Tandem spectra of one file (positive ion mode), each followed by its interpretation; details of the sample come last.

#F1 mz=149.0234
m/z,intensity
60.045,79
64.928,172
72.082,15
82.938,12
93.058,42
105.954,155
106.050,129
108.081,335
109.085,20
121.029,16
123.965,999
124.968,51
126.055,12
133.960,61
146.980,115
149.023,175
Tentative composition C8H5O3+. Possibly formed in the source. Some main peaks are unassigned, so the spectrum may be mixed. It comes off at 4.5 min.

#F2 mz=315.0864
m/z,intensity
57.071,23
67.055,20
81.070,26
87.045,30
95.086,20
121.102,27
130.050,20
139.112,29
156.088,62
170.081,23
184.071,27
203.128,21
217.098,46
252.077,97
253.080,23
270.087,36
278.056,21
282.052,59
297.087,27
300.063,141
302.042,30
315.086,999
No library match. Formula: undetermined. Small ions: 170.081 C8H12NO3+, 130.050 C5H8NO3+, 121.102 C9H13+, 95.086 C7H11+, 81.070 C6H9+. It comes off at 4.4 min.

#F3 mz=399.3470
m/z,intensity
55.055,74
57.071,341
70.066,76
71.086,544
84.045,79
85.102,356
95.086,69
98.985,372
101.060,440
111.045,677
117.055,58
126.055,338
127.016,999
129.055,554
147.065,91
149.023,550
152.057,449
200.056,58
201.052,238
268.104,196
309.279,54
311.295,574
Ion C24H47O4+, likely [M+H]+ of C24H46O4; structure open. Class: Fatty Acyls. Confidence 0.84. It comes off at 4.4 min.
Annotated peaks: 55.055 = C4H7+; 57.071 = C4H9+; 71.086 = C5H11+; 85.102 = C6H13+; 95.086 = C7H11+; 101.060 = C5H9O2+; 111.045 = C6H7O2+; 117.055 = C5H9O3+; 129.055 = C6H9O3+; 147.065 = C6H11O4+; 309.279 = C20H37O2+ (loss of C4H10O2); 311.295 = C20H39O2+ (loss of C4H8O2)
Structure candidates for C24H46O4 [M+H]+, most likely first: 0.08 Dilauroyl peroxide, CCCCCCCCCCCC(=O)OOC(=O)CCCCCCCCCCC; 0.05 bis(7-methyloctyl) hexanedioate, CC(C)CCCCCCOC(=O)CCCCC(=O)OCCCCCCC(C)C; 0.03 dinonyl hexanedioate, CCCCCCCCCOC(=O)CCCCC(=O)OCCCCCCCCC; 0.84 not listed

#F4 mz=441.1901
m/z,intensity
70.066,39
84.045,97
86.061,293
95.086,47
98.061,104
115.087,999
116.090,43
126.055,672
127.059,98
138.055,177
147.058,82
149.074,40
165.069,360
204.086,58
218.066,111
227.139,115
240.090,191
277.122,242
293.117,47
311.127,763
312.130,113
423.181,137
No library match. Tentative formulas, best first: C17H33N2O9S+ (84% of fragment height). Neutral losses: H2O to 423.181. Small ions: 138.055 C7H8NO2+, 126.055 C6H8NO2+, 115.087 C5H11N2O+, 98.061 C5H8NO+, 86.061 C4H8NO+. It comes off at 4.5 min.

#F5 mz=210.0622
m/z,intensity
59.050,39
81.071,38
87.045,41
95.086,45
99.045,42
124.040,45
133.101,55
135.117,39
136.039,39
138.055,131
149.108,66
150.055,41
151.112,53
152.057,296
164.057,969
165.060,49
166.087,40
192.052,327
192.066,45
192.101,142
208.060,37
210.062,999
Ion C7H8N5O3+, likely [M+H]+ of C7H7N5O3; structure open. Confidence 0.90. It comes off at 4.3 min.
Annotated peaks: 87.045 = C4H7O2+ (loss of C3HN5O); 152.057 = C5H6N5O+ (loss of C2H2O2); 164.057 = C6H6N5O+ (loss of CH2O2); 192.052 = C7H6N5O2+ (loss of H2O); 210.062 = precursor

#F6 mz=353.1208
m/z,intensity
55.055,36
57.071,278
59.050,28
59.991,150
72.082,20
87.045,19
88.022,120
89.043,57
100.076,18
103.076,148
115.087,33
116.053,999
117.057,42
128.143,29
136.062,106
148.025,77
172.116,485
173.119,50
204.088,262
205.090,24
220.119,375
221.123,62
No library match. Formula: undetermined. Small ions: 136.062 C5H6N5+, 103.076 C5H11O2+. It comes off at 4.5 min.

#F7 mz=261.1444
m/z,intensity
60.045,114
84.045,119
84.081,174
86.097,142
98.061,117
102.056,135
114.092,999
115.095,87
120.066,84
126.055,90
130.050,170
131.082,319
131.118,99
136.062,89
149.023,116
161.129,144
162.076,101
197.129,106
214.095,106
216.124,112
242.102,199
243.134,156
[M+H]+ of C11H20N2O5; best candidate, uncertain: CC(=O)NCCCCNC(CCC(=O)O)C(=O)O. Class: Carboxylic acids and derivatives. Confidence 0.52. It comes off at 4.5 min.
Annotated peaks: 60.045 = C2H6NO+; 84.045 = C4H6NO+ (loss of C7H15NO4); 84.081 = C5H10N+ (loss of C6H11NO5); 86.097 = C5H12N+ (loss of C6H9NO5); 98.061 = C5H8NO+ (loss of C6H13NO4); 102.056 = C4H8NO2+ (loss of C7H13NO3); 114.092 = C6H12NO+ (loss of C5H9NO4); 120.066 = C4H10NO3+ (loss of C7H11NO2); 126.055 = C6H8NO2+ (loss of C5H13NO3); 130.050 = C5H8NO3+ (loss of C6H13NO2); 131.082 = C5H11N2O2+ (loss of C6H10O3); 131.118 = C6H15N2O+ (loss of C5H6O4); 161.129 = C7H17N2O2+ (loss of C4H4O3); 162.076 = C6H12NO4+ (loss of C5H9NO); 197.129 = C10H17N2O2+ (loss of CH2O2 + H2O); 214.095 = C9H14N2O4+•; 216.124 = C10H18NO4+ (loss of CH3NO); 243.134 = C11H19N2O4+ (loss of H2O)
Structure candidates for C11H20N2O5 [M+H]+, most likely first: 0.52 CC(=O)NCCCCNC(CCC(=O)O)C(=O)O; 0.13 2-(6-acetamidohexanoylamino)-3-hydroxypropanoic acid, CC(=O)NCCCCCC(=O)NC(CO)C(=O)O; 0.03 2-(6-aminohexanoylamino)pentanedioic acid, NCCCCCC(=O)NC(CCC(=O)O)C(=O)O; 0.32 not listed

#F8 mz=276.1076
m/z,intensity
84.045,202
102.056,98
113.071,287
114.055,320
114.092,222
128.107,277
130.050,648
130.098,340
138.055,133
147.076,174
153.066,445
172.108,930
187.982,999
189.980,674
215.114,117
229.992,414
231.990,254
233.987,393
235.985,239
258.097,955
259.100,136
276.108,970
Tentative composition C11H18NO7+. The call may need more than this one scan. It comes off at 4.5 min.

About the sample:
Organism or sample type: Streptomyces nojiriensis
MS platform: Q Exactive HF
Study design: Culture extracts of Streptomyces nojiriensis JCM 3382 were profiled by LC-MS/MS and GNPS molecular networking to detect secondary metabolites such as nojirimycin, tambromycins, setomimycin and linearmycins. The three runs are replicate extracts of one strain with no comparison groups.
Sample metadata: genome: CP071139; genotype: wild type; strain: JCM 3382; material: culture extract
Study: LC-MS/MS analaysis of Streptomyces nojiriensis JCM 3382 for secondary metabolite screening
Keywords: Streptomyces nojiriensis JCM 3382, antibiotics, nojirimycin, biosynthetic gene cluster, secondary metabolism, comparative genomics
MassIVE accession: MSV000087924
